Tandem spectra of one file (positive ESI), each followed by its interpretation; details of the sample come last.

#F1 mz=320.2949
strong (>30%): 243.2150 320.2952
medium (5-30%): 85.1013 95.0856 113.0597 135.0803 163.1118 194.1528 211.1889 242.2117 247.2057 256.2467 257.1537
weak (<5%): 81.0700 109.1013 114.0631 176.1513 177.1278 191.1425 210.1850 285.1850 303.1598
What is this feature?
Composition C21H38NO+; not identified further. A better scan would help confirm this. RT = 9.4 min

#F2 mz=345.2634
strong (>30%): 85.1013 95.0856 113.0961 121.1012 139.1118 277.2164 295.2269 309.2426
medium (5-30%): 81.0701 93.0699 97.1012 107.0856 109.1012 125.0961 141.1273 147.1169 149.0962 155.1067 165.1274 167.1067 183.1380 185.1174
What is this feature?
Tentatively the lipid FA 18:1;O3 methyl ester (C19H36O5, [M+H]+). (p = 0.54). RT = 9.7 min.
Fragment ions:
  309.2426: C19H33O3+ (2 H2O lost)
  295.2269: C18H31O3+ (CH6O2 lost)
  277.2164: C18H29O2+ (CH8O3 lost)
  185.1174: C10H17O3+
  183.1380: C11H19O2+
  167.1067: C10H15O2+
  165.1274: C11H17O+
  155.1067: C9H15O2+
  149.0962: C10H13O+
  147.1169: C11H15+
  141.1273: C9H17O+
  139.1118: C9H15O+
  125.0961: C8H13O+
  121.1012: C9H13+
  113.0961: C7H13O+
  109.1012: C8H13+
  107.0856: C8H11+
  97.1012: C7H13+
  95.0856: C7H11+
  93.0699: C7H9+
  85.1013: C6H13+
  81.0701: C6H9+

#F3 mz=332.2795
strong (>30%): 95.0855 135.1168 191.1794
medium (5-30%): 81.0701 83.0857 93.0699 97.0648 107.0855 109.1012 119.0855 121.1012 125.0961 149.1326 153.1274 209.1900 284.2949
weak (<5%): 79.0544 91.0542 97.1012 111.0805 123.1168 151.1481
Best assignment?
C18H38NO4+; most likely C18H34O4 as [M+NH4]+. No structure assigned. (p = 0.89). RT = 9.8 min.
Ranked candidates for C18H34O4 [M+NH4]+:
  0.29 CC(C)CC(C)(C#CC(C)(CC(C)C)OCCO)OCCO
  0.71 not listed
Fragment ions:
  153.1274: C10H17O+
  149.1326: C11H17+
  135.1168: C10H15+
  125.0961: C8H13O+
  123.1168: C9H15+
  121.1012: C9H13+
  119.0855: C9H11+
  109.1012: C8H13+
  107.0855: C8H11+
  97.0648: C6H9O+
  95.0855: C7H11+
  93.0699: C7H9+
  83.0857: C6H11+
  81.0701: C6H9+

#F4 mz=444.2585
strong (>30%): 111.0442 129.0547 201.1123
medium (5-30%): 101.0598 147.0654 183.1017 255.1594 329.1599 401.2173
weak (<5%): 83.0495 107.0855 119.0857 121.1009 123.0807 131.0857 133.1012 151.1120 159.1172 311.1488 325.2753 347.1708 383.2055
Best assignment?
Best ion formula, uncertain: C20H39NNaO8+. Another ion of the same compound would help confirm this. (p = 0.71). RT = 9.6 min.
Fragment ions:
  255.1594: C14H23O4+
  201.1123: C10H17O4+
  183.1017: C10H15O3+
  147.0654: C6H11O4+
  129.0547: C6H9O3+
  111.0442: C6H7O2+
  101.0598: C5H9O2+
  83.0495: C5H7O+

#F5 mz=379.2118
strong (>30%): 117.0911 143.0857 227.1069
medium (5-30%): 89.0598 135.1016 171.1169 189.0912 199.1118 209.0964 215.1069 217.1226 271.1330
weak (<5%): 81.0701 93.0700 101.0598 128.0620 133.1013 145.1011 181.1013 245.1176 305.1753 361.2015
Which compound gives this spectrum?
C21H31O6+; most likely C21H30O6 as [M+H]+. No structure assigned. (p = 0.72). RT = 9.5 min.
Fragment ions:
  217.1226: C14H17O2+
  215.1069: C14H15O2+
  199.1118: C14H15O+
  189.0912: C12H13O2+
  181.1013: C14H13+
  171.1169: C13H15+
  143.0857: C11H11+
  135.1016: C6H15O3+
  117.0911: C6H13O2+
  101.0598: C5H9O2+

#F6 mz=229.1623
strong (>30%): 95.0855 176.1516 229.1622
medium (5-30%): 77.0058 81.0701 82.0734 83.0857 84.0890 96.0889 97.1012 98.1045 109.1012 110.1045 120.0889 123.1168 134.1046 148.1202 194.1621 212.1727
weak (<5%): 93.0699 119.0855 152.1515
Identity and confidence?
Best ion formula, uncertain: C13H25OS+. RT = 9.4 min

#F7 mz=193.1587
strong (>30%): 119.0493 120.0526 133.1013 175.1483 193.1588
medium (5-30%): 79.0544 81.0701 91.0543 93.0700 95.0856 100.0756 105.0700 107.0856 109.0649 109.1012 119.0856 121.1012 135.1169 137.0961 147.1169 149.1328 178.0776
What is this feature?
Composition C13H21O+; not identified further. Possibly formed in the source. (p = 1.00). RT = 9.4 min.
Fragment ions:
  193.1588: precursor
  175.1483: C13H19+ (H2O lost)
  149.1328: C11H17+ (C2H4O lost)
  147.1169: C11H15+ (C2H6O lost)
  137.0961: C9H13O+ (C4H8 lost)
  135.1169: C10H15+ (C3H6O lost)
  133.1013: C10H13+ (C3H8O lost)
  121.1012: C9H13+ (C4H8O lost)
  119.0856: C9H11+ (C4H10O lost)
  109.1012: C8H13+ (C5H8O lost)
  109.0649: C7H9O+ (C6H12 lost)
  107.0856: C8H11+ (C5H10O lost)
  105.0700: C8H9+ (C5H12O lost)
  95.0856: C7H11+ (C6H10O lost)
  93.0700: C7H9+
  91.0543: C7H7+
  81.0701: C6H9+
  79.0544: C6H7+

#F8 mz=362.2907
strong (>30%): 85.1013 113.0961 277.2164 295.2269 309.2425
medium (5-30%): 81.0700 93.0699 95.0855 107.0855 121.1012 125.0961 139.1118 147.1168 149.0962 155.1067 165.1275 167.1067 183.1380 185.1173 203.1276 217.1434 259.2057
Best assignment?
Tentative formulas, best first: C19H40NO5+ (100% of fragment height). Under C19H40NO5+: fragment formulas: 309.2425 C19H33O3+, 295.2269 C18H31O3+, 277.2164 C18H29O2+, 259.2057 C18H27O+, 217.1434 C11H21O4+, 203.1276 C10H19O4+, 185.1173 C10H17O3+, 183.1380 C11H19O2+, 167.1067 C10H15O2+, 165.1275 C11H17O+, 155.1067 C9H15O2+, 149.0962 C10H13O+, 147.1168 C11H15+, 139.1118 C9H15O+, 125.0961 C8H13O+, 121.1012 C9H13+, 113.0961 C7H13O+, 107.0855 C8H11+, 95.0855 C7H11+, 93.0699 C7H9+, 85.1013 C6H13+, 81.0700 C6H9+. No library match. RT = 9.7 min

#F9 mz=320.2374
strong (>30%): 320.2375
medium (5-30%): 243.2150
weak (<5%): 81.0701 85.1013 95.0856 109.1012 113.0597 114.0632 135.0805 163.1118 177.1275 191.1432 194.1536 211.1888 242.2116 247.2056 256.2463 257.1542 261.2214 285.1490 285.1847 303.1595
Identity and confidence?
Small ions: 113.0597 C6H9O2+, 109.1012 C8H13+, 95.0856 C7H11+, 85.1013 C6H13+, 81.0701 C6H9+. No confident formula. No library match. RT = 9.4 min

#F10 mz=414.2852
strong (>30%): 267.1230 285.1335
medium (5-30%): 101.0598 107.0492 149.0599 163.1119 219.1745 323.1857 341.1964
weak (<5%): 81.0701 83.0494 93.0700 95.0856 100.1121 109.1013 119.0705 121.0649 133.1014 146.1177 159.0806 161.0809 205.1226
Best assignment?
Composition C22H40NO6+; not identified further. Much of the strong signal is not assigned to this ion. RT = 9.5 min

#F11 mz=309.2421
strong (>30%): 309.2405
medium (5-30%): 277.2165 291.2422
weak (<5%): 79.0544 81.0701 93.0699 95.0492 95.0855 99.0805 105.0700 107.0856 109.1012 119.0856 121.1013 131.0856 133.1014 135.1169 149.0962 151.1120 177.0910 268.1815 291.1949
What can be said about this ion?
Neutral losses: CH4O to 277.2165. Small ions: 151.1120 C10H15O+, 149.0962 C10H13O+, 135.1169 C10H15+, 133.1014 C10H13+, 121.1013 C9H13+, 119.0856 C9H11+, 109.1012 C8H13+, 107.0856 C8H11+, 105.0700 C8H9+, 99.0805 C6H11O+, 95.0855 C7H11+, 95.0492 C6H7O+, 93.0699 C7H9+, 81.0701 C6H9+, 79.0544 C6H7+. No confident formula. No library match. RT = 9.7 min

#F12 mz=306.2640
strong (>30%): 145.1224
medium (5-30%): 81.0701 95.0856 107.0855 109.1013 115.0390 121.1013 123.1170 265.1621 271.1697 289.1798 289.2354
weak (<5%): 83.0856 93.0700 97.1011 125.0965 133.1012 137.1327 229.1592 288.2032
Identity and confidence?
Best ion formula, uncertain: C16H36NO4+. (p = 0.67). RT = 9.5 min.
Fragment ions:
  145.1224: C8H17O2+
  137.1327: C10H17+
  133.1012: C10H13+
  123.1170: C9H15+
  121.1013: C9H13+
  115.0390: C5H7O3+
  109.1013: C8H13+
  107.0855: C8H11+
  95.0856: C7H11+
  93.0700: C7H9+
  83.0856: C6H11+
  81.0701: C6H9+

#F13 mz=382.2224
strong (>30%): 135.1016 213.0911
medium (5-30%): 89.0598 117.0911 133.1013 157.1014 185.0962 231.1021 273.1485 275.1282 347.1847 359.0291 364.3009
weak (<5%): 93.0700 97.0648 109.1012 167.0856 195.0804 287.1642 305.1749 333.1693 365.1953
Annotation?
C20H32NO6+; most likely C20H28O6 as [M+NH4]+. No structure assigned. (p = 0.84). RT = 9.5 min.
Fragment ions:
  365.1953: C20H29O6+ (NH3 lost)
  347.1847: C20H27O5+ (H2O + NH3 lost)
  333.1693: C19H25O5+ (CH7NO lost)
  273.1485: C17H21O3+
  185.0962: C13H13O+
  167.0856: C13H11+
  157.1014: C12H13+
  135.1016: C6H15O3+
  133.1013: C10H13+
  117.0911: C6H13O2+
  97.0648: C6H9O+
  93.0700: C7H9+
  89.0598: C4H9O2+

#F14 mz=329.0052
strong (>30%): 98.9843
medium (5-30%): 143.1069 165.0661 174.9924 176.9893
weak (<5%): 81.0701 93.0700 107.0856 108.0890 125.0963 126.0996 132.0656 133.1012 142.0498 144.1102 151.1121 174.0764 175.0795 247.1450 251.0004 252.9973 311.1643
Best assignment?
Best ion formula, uncertain: C9H19Cl3O4P+. The selected precursor is its M+2 isotope peak. (p = 0.62). RT = 9.5 min

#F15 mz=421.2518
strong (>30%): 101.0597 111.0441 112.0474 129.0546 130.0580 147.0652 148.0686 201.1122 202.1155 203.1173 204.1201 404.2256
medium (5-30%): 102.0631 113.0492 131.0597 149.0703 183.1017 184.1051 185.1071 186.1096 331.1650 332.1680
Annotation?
Reads as magnesium adduct ion (MgC18H39NO8+). (p = 0.69). RT = 9.6 min

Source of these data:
Source given for the study: environmental samples
Mass spectrometer: Q Exactive
Study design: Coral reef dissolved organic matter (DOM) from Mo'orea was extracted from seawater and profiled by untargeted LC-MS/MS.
Material: seawater DOM (PPL extract)
Setting: coral reef, Mo'orea
Method: Q Exactive LC-MS/MS, PPL extract
Title: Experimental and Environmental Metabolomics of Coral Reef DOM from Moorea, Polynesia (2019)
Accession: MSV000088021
